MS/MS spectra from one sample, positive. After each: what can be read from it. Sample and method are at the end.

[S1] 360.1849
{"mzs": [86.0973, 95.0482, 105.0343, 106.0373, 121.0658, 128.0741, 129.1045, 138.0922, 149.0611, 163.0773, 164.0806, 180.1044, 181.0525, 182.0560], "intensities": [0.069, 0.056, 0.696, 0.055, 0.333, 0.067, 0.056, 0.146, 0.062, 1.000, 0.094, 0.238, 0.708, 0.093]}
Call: The ion is C20H26NO5+. This scan alone may not settle the call. Estimated probability 0.93. It comes off at 103 s.
Annotated peaks: 95.0482 C6H7O+; 105.0343 C7H5O+; 121.0658 C8H9O+; 149.0611 C9H9O2+; 163.0773 C10H11O2+ (loss of C10H15NO3); 180.1044 C10H14NO2+ (loss of C10H12O3)

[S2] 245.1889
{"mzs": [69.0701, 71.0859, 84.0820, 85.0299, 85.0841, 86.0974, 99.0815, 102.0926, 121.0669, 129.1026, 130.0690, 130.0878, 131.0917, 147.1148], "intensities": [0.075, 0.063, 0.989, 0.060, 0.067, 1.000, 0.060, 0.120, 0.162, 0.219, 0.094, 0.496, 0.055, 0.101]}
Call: Ion formula probably C12H25N2O3+. This scan alone may not settle the call. Estimated probability 0.78. It comes off at 104 s.
Annotated peaks: 69.0701 C5H9+ (loss of C7H16N2O3); 71.0859 C5H11+ (loss of C7H14N2O3); 84.0820 C5H10N+ (loss of C7H15NO3); 85.0299 C4H5O2+ (loss of C8H20N2O); 86.0974 C5H12N+ (loss of C7H13NO3); 99.0815 C6H11O+ (loss of C6H14N2O2); 102.0926 C5H12NO+ (loss of C7H13NO2); 121.0669 C8H9O+ (loss of C4H16N2O2); 129.1026 C6H13N2O+ (loss of C6H12O2); 130.0878 C6H12NO2+ (loss of C6H13NO); 147.1148 C6H15N2O2+ (loss of C6H10O)
Candidates for C12H24N2O3 [M+H]+, with the chance of each: 16% Leucylleucine, CC(C)CC(N)C(=O)NC(CC(C)C)C(=O)O; 7% H-Ile-Leu-OH, CCC(C)C(N)C(=O)NC(CC(C)C)C(=O)O; 4% H-Leu-Ile-OH, CCC(C)C(NC(=O)C(N)CC(C)C)C(=O)O; 4% Isoleucylisoleucine, CCC(C)C(N)C(=O)NC(C(=O)O)C(C)CC; 69% none of these

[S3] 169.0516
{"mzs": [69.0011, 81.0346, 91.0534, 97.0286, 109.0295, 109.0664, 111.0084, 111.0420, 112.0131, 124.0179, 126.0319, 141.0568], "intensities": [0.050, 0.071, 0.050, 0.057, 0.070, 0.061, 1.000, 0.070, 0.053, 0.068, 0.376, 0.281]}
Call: Tentatively 2,6-Dimethoxyquinone, COC1=CC(=O)C=C(OC)C1=O (C8H8O4, [M+H]+). Likely class: Organooxygen compounds. Estimated probability 0.60. It comes off at 104 s.
Annotated peaks: 81.0346 C5H5O+ (loss of C3H4O3); 91.0534 C7H7+ (loss of CH2O4); 97.0286 C5H5O2+ (loss of C3H4O2); 109.0295 C6H5O2+ (loss of C2H4O2); 111.0084 C5H3O3+ (loss of C3H6O); 141.0568 C7H9O3+ (loss of CO)
Candidates for C8H8O4 [M+H]+, with the chance of each: 60% 2,6-Dimethoxyquinone, COC1=CC(=O)C=C(OC)C1=O; 14% 2,5-Dimethoxy-1,4-benzoquinone, COC1=CC(=O)C(OC)=CC1=O; 5% 4,5-dimethoxycyclohexa-3,5-diene-1,2-dione, COC1=CC(=O)C(=O)C=C1OC; 4% 3,5-dimethoxycyclohexa-3,5-diene-1,2-dione, COC1=CC(=O)C(=O)C(OC)=C1; 17% none of these

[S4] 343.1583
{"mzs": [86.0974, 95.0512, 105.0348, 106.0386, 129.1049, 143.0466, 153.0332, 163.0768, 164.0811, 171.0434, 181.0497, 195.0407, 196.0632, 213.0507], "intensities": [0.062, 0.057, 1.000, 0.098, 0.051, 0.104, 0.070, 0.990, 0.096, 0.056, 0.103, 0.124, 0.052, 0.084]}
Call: Tentatively Di(propylene glycol) dibenzoate, CC(COCC(C)OC(=O)c1ccccc1)OC(=O)c1ccccc1 (C20H22O5, [M+H]+). This scan alone may not settle the call. Estimated probability 0.53. It comes off at 108 s.
Annotated peaks: 95.0512 C6H7O+; 105.0348 C7H5O+; 163.0768 C10H11O2+ (loss of C10H12O3); 171.0434 C11H7O2+ (loss of C9H16O3); 181.0497 C9H9O4+ (loss of C11H14O)
Candidates for C20H22O5 [M+H]+, with the chance of each: 53% Di(propylene glycol) dibenzoate, CC(COCC(C)OC(=O)c1ccccc1)OC(=O)c1ccccc1; 13% 3-(3-benzoyloxypropoxy)propyl benzoate, O=C(OCCCOCCCOC(=O)c1ccccc1)c1ccccc1; 10% 2-(2-benzoyloxypropoxy)propyl benzoate, CC(COC(=O)c1ccccc1)OCC(C)OC(=O)c1ccccc1; 7% 3-(2-benzoyloxypropoxy)propyl benzoate, CC(COCCCOC(=O)c1ccccc1)OC(=O)c1ccccc1; 17% none of these

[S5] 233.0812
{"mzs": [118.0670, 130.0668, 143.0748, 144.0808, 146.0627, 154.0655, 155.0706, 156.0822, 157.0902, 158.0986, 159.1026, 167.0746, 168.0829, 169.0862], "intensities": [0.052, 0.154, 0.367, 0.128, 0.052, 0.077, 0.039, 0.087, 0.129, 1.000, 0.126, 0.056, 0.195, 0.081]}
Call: Probably not a sample metabolite as such: calcium adduct ion, CaC7H17N2O4+. Estimated probability 0.52. It comes off at 108 s.

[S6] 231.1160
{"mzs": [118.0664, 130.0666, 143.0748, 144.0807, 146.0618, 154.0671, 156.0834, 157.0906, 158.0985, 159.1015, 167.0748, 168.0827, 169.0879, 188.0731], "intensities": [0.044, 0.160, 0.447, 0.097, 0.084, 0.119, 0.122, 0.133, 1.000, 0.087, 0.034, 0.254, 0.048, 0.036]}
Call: Likely Tetrahydroharman-3-carboxylic acid, CC1NC(C(=O)O)Cc2c1[nH]c1ccccc21 (C13H14N2O2, [M+H]+). Likely class: Harmala alkaloids. Estimated probability 0.86. It comes off at 112 s.
Annotated peaks: 118.0664 C8H8N+ (loss of C5H7NO2); 130.0666 C9H8N+ indolylmethyl (quinolinium); 146.0618 C9H8NO+ (loss of C4H7NO); 154.0671 C11H8N+ (loss of C2H7NO2); 156.0834 C11H10N+ (loss of C2H5NO2); 158.0985 C11H12N+ (loss of C2H3NO2); 168.0827 C12H10N+ (loss of CH5NO2)
Candidates for C13H14N2O2 [M+H]+, with the chance of each: 86% Tetrahydroharman-3-carboxylic acid, CC1NC(C(=O)O)Cc2c1[nH]c1ccccc21; 14% none of these

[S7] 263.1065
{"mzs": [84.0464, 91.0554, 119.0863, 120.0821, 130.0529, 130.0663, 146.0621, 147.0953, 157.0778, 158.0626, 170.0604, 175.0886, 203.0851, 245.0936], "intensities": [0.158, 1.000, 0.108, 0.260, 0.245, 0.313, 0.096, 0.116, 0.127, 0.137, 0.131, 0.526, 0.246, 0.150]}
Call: Mass differences fit C2H4O2 to 203.0851. Fragments with one fitting formula: 84.0464 C4H6NO+. Often a marker: 84.0464 (glutamate or glutamine fragment); isomers are possible. Formula candidates: C10H19N2O4S+ (88% of fragment height). It comes off at 115 s.

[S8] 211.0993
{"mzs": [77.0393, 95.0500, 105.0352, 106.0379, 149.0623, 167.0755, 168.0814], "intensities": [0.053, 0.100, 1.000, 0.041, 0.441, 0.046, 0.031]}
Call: Tentatively 2-(2-Hydroxyethoxy)ethyl benzoate, O=C(OCCOCCO)c1ccccc1 (C11H14O4, [M+H]+). This scan alone may not settle the call. Estimated probability 0.51. It comes off at 121 s.
Annotated peaks: 77.0393 C6H5+ (loss of C5H10O4); 95.0500 C6H7O+ (loss of C5H8O3); 105.0352 C7H5O+ (loss of C4H10O3); 149.0623 C9H9O2+ (loss of C2H6O2)
Candidates for C11H14O4 [M+H]+, with the chance of each: 51% 2-(2-Hydroxyethoxy)ethyl benzoate, O=C(OCCOCCO)c1ccccc1; 49% none of these

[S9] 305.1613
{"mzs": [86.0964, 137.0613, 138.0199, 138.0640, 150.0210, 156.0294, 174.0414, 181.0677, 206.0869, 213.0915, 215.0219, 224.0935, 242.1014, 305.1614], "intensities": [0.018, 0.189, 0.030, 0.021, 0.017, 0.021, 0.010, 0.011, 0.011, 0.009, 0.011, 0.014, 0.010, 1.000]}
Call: Tentatively Hexaethylene glycol, OCCOCCOCCOCCOCCOCCO (C12H26O7, [M+Na]+). Another ion of the same compound would help confirm this. Estimated probability 0.61. It comes off at 123 s.
Annotated peaks: 137.0613 C8H9O2+ (loss of C4H17NaO5); 305.1614 C12H26NaO7+ (precursor)

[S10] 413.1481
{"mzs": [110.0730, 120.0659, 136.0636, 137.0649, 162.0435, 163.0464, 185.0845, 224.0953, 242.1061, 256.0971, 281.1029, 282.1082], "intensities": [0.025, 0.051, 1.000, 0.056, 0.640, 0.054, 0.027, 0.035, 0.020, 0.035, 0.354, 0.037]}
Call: Likely metal adduct ion. Estimated probability 0.58. It comes off at 130 s.

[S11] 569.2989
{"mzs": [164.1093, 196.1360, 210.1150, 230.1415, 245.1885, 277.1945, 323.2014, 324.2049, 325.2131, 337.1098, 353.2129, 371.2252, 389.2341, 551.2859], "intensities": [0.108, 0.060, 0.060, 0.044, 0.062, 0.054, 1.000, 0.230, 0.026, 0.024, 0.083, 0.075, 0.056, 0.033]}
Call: Formula candidates: C30H41N4O7+ (100% of fragment height). It comes off at 133 s.

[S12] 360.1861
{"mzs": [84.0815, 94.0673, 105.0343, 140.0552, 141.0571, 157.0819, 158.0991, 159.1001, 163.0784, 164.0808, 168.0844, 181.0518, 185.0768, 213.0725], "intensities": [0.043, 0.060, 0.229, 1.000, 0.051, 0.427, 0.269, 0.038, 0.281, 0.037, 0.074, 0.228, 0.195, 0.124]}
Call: Fragments with one fitting formula: 94.0673 C6H8N+. It comes off at 140 s.

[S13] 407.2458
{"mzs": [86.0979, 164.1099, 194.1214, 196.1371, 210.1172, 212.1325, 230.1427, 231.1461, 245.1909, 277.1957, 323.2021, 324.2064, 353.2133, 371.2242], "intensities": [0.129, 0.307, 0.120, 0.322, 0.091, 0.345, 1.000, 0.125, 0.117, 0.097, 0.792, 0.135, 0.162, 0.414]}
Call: Mass differences fit 2 H2O to 371.2242, 3 H2O to 353.2133, C6H10O5 to 245.1909. Fragments with one fitting formula: 86.0979 C5H12N+. It comes off at 141 s.

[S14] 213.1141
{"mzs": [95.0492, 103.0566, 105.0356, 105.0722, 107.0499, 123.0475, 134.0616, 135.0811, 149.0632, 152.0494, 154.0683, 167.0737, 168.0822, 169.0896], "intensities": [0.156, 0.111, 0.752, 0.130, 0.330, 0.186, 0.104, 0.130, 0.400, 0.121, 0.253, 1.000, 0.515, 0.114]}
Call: The ion is C11H17O4+. This scan alone may not settle the call. Much of the strong signal is not assigned to this ion. It comes off at 146 s.

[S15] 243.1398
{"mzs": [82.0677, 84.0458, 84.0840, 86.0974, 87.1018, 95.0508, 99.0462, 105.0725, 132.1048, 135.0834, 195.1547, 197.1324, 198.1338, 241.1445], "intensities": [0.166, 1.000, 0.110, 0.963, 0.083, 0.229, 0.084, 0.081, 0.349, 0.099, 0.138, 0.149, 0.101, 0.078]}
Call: Fragments with one fitting formula: 99.0462 C5H7O2+, 86.0974 C5H12N+. Often a marker: 86.0974 (leucine or isoleucine immonium); isomers are possible. It comes off at 154 s.

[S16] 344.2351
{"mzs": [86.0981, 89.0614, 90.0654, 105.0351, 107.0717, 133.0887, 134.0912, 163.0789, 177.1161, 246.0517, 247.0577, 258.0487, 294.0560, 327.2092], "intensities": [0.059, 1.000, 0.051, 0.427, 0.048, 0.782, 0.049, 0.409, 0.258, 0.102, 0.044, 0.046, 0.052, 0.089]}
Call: Fragments with one fitting formula: 89.0614 C4H9O2+, 86.0981 C5H12N+. Often a marker: 89.0614 (polyethylene glycol unit); isomers are possible. It comes off at 156 s.

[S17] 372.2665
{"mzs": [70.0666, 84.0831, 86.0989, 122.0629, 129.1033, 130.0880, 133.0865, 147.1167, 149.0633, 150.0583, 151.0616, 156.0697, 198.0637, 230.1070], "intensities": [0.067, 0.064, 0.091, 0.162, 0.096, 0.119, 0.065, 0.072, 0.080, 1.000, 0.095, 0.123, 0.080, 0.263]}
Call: Fragments with one fitting formula: 84.0831 C5H10N+, 70.0666 C4H8N+. It comes off at 158 s.

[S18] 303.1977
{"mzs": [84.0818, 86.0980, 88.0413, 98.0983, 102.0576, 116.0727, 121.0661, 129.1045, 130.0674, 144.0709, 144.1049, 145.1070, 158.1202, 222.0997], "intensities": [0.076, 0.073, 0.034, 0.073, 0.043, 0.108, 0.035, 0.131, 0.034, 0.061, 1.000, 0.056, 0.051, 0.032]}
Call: Fragments with one fitting formula: 158.1202 C8H16NO2+, 129.1045 C6H13N2O+, 98.0983 C6H12N+, 86.0980 C5H12N+, 84.0818 C5H10N+. It comes off at 161 s.

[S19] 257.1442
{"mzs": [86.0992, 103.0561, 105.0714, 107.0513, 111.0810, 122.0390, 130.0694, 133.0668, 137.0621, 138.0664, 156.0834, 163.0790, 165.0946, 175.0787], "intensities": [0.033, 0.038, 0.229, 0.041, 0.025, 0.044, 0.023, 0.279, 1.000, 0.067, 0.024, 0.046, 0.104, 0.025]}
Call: Formula candidates: C11H21N4OS+ (91% of fragment height). It comes off at 162 s.

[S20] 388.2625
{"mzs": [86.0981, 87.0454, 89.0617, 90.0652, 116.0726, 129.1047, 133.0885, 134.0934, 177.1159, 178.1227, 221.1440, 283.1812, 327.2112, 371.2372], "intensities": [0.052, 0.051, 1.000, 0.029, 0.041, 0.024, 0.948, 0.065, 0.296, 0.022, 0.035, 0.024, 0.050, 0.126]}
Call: Mass differences fit NH3 to 371.2372. Fragments with one fitting formula: 89.0617 C4H9O2+, 87.0454 C4H7O2+, 86.0981 C5H12N+. Often a marker: 89.0617 (polyethylene glycol unit); isomers are possible. It comes off at 170 s.

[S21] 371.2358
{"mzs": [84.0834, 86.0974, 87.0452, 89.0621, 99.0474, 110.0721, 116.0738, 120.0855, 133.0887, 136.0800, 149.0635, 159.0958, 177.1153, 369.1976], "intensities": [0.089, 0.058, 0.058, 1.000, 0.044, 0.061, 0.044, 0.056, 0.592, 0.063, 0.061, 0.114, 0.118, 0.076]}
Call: Fragments with one fitting formula: 87.0452 C4H7O2+, 86.0974 C5H12N+. It comes off at 170 s.

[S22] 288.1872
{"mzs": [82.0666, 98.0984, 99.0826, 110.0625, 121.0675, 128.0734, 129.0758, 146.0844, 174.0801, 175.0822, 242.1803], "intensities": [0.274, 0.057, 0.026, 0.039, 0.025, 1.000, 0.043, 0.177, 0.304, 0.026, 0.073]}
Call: Fragments with one fitting formula: 98.0984 C6H12N+, 82.0666 C5H8N+. It comes off at 175 s.

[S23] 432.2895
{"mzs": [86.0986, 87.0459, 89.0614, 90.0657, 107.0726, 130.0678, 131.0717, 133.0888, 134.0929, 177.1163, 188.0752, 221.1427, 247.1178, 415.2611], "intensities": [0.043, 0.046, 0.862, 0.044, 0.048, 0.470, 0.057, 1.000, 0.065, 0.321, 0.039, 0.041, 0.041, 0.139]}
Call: Ion formula probably C24H38N3O4+. This scan alone may not settle the call. Estimated probability 0.73. It comes off at 180 s.
Annotated peaks: 86.0986 C5H12N+; 87.0459 C4H7O2+; 107.0726 C4H11O3+; 415.2611 C24H35N2O4+ (loss of NH3)

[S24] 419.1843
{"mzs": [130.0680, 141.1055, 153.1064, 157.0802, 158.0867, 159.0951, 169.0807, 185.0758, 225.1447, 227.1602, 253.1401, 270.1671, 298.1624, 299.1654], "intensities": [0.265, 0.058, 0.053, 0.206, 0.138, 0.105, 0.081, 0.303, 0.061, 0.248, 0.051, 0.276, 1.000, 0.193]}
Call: Formula candidates: C18H31N2O7S+ (93% of fragment height). It comes off at 183 s.

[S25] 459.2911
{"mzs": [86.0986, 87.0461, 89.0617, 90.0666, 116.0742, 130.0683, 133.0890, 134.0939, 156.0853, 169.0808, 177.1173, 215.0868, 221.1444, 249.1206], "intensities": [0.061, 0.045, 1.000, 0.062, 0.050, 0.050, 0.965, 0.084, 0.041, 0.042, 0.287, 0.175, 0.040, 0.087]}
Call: Fragments with one fitting formula: 89.0617 C4H9O2+, 86.0986 C5H12N+. Often a marker: 89.0617 (polyethylene glycol unit); isomers are possible. It comes off at 187 s.

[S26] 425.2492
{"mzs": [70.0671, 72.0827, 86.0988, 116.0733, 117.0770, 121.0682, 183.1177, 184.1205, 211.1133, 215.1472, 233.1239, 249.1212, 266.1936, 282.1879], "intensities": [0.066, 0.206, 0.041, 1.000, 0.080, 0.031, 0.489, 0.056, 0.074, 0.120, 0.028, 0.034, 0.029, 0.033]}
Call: Fragments with one fitting formula: 72.0827 C4H10N+, 70.0671 C4H8N+. It comes off at 187 s.

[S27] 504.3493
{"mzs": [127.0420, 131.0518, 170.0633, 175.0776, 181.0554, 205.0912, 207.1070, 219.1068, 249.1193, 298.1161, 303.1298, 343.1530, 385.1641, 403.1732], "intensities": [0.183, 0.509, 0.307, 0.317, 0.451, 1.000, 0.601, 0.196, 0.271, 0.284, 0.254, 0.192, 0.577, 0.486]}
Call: Unknown. It comes off at 189 s.

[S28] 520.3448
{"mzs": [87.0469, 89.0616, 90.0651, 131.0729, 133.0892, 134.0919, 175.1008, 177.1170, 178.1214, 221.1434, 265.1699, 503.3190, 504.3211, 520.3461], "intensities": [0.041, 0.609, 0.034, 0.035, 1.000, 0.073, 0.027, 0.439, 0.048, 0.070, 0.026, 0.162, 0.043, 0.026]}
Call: Mass differences fit NH3 to 503.3190. Fragments with one fitting formula: 89.0616 C4H9O2+. Often a marker: 89.0616 (polyethylene glycol unit); isomers are possible. It comes off at 193 s.

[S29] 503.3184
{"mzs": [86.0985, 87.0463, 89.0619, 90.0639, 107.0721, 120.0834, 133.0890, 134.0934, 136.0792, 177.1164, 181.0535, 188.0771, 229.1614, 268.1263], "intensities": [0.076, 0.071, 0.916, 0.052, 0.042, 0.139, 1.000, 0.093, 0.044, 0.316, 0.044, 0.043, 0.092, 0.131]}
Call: Fragments with one fitting formula: 89.0619 C4H9O2+, 87.0463 C4H7O2+, 86.0985 C5H12N+. Often a marker: 89.0619 (polyethylene glycol unit); isomers are possible. It comes off at 193 s.

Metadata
Organism or sample type: Homo sapiens
Acquired on: maXis
Study design: Untargeted metabolomics of late preterm infants sampled at three body sites: skin, oral cavity and stool. The design compares the metabolite profiles of the body sites, with solvent and swab blanks and standard mixes as controls.
Preparation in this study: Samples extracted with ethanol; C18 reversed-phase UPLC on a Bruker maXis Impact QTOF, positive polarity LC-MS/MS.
This injection: method: C18 RP-UPLC maXis Impact positive mode; material: feces; clinical group: healthy late preterm infant
Keywords: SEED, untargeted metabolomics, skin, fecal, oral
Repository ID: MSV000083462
